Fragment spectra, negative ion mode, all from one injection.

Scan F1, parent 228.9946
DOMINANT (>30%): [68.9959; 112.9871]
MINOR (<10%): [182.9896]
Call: Ion formula probably C4H3F6O4-. Elutes at 0.1 min. Collision energy 53.
Peak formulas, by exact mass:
  182.9896 C3HF6O2- (CH2O2 lost)
  68.9959 CF3-

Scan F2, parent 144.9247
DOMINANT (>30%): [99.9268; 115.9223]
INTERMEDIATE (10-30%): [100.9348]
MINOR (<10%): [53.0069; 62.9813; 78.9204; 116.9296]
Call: Reads as inorganic or metal-containing ion. Elutes at 0.1 min. Collision energy 53.

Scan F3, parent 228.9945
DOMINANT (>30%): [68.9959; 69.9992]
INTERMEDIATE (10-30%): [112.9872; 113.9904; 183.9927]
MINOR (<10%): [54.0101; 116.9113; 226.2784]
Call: The ion is C4H3F6O4-. Likely class: Organooxygen compounds. This scan alone may not settle the call. Elutes at 0.1 min. Collision energy 53.
Peak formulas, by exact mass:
  68.9959 CF3-

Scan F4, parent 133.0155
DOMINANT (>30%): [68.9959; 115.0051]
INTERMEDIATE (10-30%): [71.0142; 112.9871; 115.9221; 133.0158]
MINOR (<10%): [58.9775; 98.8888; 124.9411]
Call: Ion formula probably C5HN4O-. This scan alone may not settle the call. Much of the strong signal is not assigned to this ion. The spectrum may be mixed. Elutes at 0.1 min. Collision energy 53.

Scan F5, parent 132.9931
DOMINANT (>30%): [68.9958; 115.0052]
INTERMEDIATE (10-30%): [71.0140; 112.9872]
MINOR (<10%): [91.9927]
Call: Fragments with one fitting formula: 71.0140 C3H3O2-. The spectrum may be mixed. Elutes at 0.2 min. Collision energy 53.

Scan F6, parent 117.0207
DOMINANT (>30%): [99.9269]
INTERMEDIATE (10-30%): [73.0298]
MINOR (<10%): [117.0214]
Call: Reads as inorganic or metal-containing ion. This scan alone may not settle the call. The spectrum may be mixed. Elutes at 0.3 min. Collision energy 53.

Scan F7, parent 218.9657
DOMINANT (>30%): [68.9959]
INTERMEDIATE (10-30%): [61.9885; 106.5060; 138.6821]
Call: Ion formula probably C3H2ClF6O2-. This scan alone may not settle the call. Elutes at 0.3 min. Collision energy 53.
Peak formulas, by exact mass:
  68.9959 CF3-

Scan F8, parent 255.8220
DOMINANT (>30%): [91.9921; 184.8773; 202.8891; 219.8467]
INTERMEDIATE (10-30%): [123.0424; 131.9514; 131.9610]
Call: Reads as inorganic or metal-containing ion. Elutes at 0.3 min. Collision energy 53.

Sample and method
MS platform: Thermo Q Exactive Orbitrap
Run type: pooled QC
Run details: material: Duodenum; treatment group: Quality Control; chromatography: HILIC; Merck SeQuant ZIC-HILIC (150 x 2.1 mm, 5 µm); sample source: Quality Control
Data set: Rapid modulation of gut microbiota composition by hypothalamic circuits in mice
